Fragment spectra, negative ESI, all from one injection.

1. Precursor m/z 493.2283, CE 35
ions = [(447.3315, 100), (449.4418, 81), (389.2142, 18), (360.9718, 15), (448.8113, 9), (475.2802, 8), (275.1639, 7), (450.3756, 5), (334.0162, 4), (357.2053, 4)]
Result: Ion formula probably C22H37O12-. Another ion of the same compound would help confirm this. Some main peaks are unassigned, so the spectrum may be mixed. RT = 3110 s

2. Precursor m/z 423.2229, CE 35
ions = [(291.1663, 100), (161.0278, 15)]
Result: Composition C19H35O10-; not identified further. A better scan would help confirm this. RT = 3111 s

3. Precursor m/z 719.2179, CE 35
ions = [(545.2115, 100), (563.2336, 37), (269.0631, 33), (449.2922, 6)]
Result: Ion formula probably C34H39O17-. A better scan would help confirm this. RT = 3115 s

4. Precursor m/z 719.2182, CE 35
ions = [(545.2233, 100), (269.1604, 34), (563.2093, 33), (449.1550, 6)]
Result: Ion formula probably C34H39O17-. A better scan would help confirm this. RT = 3115 s

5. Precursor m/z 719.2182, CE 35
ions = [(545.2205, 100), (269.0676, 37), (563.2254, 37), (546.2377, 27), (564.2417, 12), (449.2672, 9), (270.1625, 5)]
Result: Ion formula probably C34H39O17-. A better scan would help confirm this. Estimated probability 0.79. RT = 3116 s.
Peaks: 269.0676: C12H13O7-; 545.2205: C32H33O8-

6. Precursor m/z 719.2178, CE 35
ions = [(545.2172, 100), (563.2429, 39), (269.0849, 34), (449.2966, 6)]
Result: Ion formula probably C34H39O17-. A better scan would help confirm this. Estimated probability 0.79. RT = 3117 s.
Peaks: 545.2172: C32H33O8-

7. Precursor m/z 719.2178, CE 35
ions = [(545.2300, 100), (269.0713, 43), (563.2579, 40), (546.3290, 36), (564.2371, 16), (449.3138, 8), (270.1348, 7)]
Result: Ion formula probably C34H39O17-. A better scan would help confirm this. Some main peaks are unassigned, so the spectrum may be mixed. RT = 3118 s

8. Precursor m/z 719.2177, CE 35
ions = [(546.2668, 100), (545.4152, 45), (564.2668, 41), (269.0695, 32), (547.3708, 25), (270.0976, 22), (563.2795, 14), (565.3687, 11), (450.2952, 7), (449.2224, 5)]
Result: Ion formula probably C34H39O17-. A better scan would help confirm this. Some main peaks are unassigned, so the spectrum may be mixed. RT = 3121 s

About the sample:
Listed for the study as a whole: Petroselinum crispum, blank sample
Acquired on: LTQ-FT (Thermo Fisher Scientific)
This injection: organism: Petroselinum crispum; tissue: shoot; cultivar: Paramount; treatment: cultivation shelf grown, 15N labeled
Title: LC-MS analysis of parsley
Repository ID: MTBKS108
